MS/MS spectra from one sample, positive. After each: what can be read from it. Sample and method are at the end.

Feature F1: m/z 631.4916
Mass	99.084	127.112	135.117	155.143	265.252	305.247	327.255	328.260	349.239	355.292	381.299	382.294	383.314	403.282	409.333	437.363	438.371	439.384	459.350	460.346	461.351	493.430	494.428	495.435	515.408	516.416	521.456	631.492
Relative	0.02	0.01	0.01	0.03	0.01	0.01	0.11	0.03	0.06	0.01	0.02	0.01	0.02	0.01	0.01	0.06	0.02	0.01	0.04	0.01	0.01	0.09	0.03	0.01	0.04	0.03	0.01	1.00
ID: Ion formula probably C37H68NaO6+. RT 12.4 min.
Peak formulas, by exact mass: m/z 127.112 C8H15O+; m/z 135.117 C10H15+; m/z 155.143 C10H19O+; m/z 265.252 C16H34NaO+; m/z 305.247 C18H34NaO2+; m/z 327.255 C19H35O4+; m/z 349.239 C21H33O4+; m/z 381.299 C21H42NaO4+; m/z 383.314 C21H44NaO4+; m/z 403.282 C23H40NaO4+; m/z 459.350 C27H48NaO4+; m/z 493.430 C31H57O4+; m/z 515.408 C31H56NaO4+; m/z 521.456 C31H62NaO4+; m/z 631.492 C37H68NaO6+ (precursor)

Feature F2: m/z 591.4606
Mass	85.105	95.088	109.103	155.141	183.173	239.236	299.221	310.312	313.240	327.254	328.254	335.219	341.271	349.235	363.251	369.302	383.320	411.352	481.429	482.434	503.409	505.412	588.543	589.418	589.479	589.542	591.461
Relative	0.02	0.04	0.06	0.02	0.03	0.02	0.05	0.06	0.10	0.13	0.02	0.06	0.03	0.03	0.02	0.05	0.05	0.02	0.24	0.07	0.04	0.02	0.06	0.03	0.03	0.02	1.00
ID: Ion formula probably C34H64NaO6+. RT 12.1 min.
Peak formulas, by exact mass: m/z 299.221 C15H32NaO4+; m/z 313.240 C18H33O4+; m/z 335.219 C18H32NaO4+; m/z 341.271 C20H37O4+; m/z 349.235 C19H34NaO4+; m/z 363.251 C20H36NaO4+; m/z 369.302 C22H41O4+; m/z 383.320 C23H43O4+; m/z 481.429 C30H57O4+; m/z 503.409 C30H56NaO4+ (C4H8O2 lost); m/z 591.461 C34H64NaO6+ (precursor)

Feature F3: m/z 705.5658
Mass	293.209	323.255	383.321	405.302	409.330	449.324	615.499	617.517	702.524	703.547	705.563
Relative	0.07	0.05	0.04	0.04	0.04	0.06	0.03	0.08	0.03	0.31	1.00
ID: Tentative formulas, best first: C38H77N2O9+ 0.26. RT 12.4 min.

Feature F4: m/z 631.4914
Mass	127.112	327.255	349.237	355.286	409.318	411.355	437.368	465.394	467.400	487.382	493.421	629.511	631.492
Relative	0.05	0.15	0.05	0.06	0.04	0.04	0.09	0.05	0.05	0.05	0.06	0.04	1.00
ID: Ion formula probably C37H68NaO6+. RT 12.3 min.
Peak formulas, by exact mass: m/z 127.112 C8H15O+; m/z 327.255 C19H35O4+; m/z 349.237 C19H34NaO4+; m/z 631.492 C37H68NaO6+ (precursor)

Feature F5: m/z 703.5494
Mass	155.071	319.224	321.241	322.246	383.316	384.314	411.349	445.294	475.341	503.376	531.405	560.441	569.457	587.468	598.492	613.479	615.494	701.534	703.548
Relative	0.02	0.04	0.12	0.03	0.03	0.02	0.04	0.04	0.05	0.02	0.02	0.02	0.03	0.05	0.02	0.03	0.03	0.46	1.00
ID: Ion formula probably C41H76NaO7+. RT 12.0 min.

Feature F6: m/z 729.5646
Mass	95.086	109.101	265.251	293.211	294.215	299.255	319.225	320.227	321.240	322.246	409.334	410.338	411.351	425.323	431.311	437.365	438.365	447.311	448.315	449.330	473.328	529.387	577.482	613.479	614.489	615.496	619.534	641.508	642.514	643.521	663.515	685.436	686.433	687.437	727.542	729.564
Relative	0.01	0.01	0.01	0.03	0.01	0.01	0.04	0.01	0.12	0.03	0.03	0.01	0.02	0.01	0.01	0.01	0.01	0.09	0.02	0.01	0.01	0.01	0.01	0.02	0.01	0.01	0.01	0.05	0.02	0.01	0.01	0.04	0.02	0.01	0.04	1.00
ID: Ion formula probably C43H78NaO7+. RT 12.2 min.
Peak formulas, by exact mass: m/z 95.086 C7H11+; m/z 265.251 C16H34NaO+; m/z 319.225 C18H32NaO3+; m/z 321.240 C18H34NaO3+; m/z 409.334 C25H45O4+; m/z 411.351 C25H47O4+; m/z 449.330 C27H45O5+; m/z 473.328 C27H46NaO5+; m/z 529.387 C31H54NaO5+; m/z 577.482 C34H66NaO5+; m/z 729.564 C43H78NaO7+ (precursor)

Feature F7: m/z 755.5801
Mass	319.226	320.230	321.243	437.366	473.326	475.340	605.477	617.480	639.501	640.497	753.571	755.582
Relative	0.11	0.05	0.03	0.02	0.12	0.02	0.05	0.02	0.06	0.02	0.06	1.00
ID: Ion formula probably C45H80NaO7+. RT 12.2 min.
Peak formulas, by exact mass: m/z 319.226 C18H32NaO3+; m/z 437.366 C27H49O4+; m/z 473.326 C27H46NaO5+; m/z 475.340 C27H48NaO5+; m/z 605.477 C35H66NaO6+; m/z 639.501 C39H68NaO5+; m/z 755.582 C45H80NaO7+ (precursor)

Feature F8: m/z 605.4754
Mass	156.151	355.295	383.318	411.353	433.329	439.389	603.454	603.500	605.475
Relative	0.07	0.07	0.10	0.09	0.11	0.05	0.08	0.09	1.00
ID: The ion is C35H66NaO6+. This scan alone may not settle the call. RT 12.2 min.

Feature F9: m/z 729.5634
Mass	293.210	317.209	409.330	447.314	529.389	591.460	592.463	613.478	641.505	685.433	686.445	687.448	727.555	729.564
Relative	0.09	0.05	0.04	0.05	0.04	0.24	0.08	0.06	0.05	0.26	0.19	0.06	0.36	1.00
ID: Ion formula probably C43H78NaO7+. This scan alone may not settle the call. RT 12.1 min.

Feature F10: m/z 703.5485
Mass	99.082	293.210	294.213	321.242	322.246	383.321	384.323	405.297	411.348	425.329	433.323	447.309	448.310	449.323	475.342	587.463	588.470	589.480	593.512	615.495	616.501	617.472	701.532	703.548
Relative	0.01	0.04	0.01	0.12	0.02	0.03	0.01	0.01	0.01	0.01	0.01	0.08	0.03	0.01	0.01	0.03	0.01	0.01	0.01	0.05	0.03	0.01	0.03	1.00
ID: Ion formula probably C41H76NaO7+. RT 12.1 min.
Peak formulas, by exact mass: m/z 293.210 C16H30NaO3+; m/z 321.242 C18H34NaO3+; m/z 447.309 C25H44NaO5+; m/z 475.342 C27H48NaO5+; m/z 703.548 C41H76NaO7+ (precursor)

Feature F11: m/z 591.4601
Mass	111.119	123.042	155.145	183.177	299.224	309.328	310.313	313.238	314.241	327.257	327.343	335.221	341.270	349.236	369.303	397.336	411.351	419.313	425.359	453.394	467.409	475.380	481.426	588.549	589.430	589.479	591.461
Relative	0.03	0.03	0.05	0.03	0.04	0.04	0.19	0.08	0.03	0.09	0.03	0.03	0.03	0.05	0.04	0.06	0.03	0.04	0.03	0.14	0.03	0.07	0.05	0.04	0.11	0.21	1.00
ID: The ion is C34H64NaO6+. Class: Glycerolipids. (p = 0.91). RT 12.0 min.
Peak formulas, by exact mass: m/z 123.042 C5H8NaO2+; m/z 155.145 C10H19O+; m/z 299.224 C17H31O4+; m/z 327.257 C19H35O4+; m/z 335.221 C18H32NaO4+; m/z 349.236 C19H34NaO4+; m/z 369.303 C22H41O4+; m/z 411.351 C25H47O4+; m/z 419.313 C24H44NaO4+; m/z 467.409 C27H56NaO4+; m/z 475.380 C28H52NaO4+; m/z 591.461 C34H64NaO6+ (precursor)

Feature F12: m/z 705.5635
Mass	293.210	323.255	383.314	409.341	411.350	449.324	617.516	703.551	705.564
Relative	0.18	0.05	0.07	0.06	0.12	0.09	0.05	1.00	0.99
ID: Ion formula probably C41H78NaO7+. RT 12.4 min.

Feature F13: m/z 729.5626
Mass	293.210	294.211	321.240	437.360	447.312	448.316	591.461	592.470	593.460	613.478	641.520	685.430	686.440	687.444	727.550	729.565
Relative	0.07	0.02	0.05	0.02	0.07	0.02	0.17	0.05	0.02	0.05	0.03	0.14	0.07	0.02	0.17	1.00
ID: Ion formula probably C43H78NaO7+. This scan alone may not settle the call. RT 12.1 min.

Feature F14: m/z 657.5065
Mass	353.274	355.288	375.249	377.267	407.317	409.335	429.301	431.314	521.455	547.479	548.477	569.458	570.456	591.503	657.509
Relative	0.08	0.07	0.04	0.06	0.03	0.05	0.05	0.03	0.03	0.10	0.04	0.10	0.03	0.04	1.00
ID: The ion is C39H70NaO6+. Class: Glycerolipids. (p = 0.95). RT 12.5 min.
Peak formulas, by exact mass: m/z 355.288 C21H39O4+; m/z 377.267 C21H38NaO4+; m/z 409.335 C25H45O4+; m/z 429.301 C25H42NaO4+; m/z 431.314 C25H44NaO4+; m/z 521.455 C31H62NaO4+; m/z 591.503 C37H67O5+ (C2H3NaO lost); m/z 657.509 C39H70NaO6+ (precursor)

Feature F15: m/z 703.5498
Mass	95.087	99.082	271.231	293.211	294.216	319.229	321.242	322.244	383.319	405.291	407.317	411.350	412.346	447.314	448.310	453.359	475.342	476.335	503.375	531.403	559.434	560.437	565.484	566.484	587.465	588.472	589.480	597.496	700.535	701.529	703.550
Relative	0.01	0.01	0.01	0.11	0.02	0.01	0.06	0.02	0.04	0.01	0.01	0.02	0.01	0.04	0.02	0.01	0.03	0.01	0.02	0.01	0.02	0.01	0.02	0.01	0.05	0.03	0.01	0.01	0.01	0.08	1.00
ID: Fragments with one fitting formula: 99.082 C6H11O+, 95.087 C7H11+. RT 12.1 min.

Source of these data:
Source given for the study: food metagenome
Acquired on: maXis
Study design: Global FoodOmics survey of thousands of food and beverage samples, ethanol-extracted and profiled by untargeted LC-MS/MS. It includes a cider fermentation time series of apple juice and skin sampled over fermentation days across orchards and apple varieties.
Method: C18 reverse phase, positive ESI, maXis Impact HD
Material: food
Extract: ethanol-water
Study: GFOP - Food - Plate1-26;28
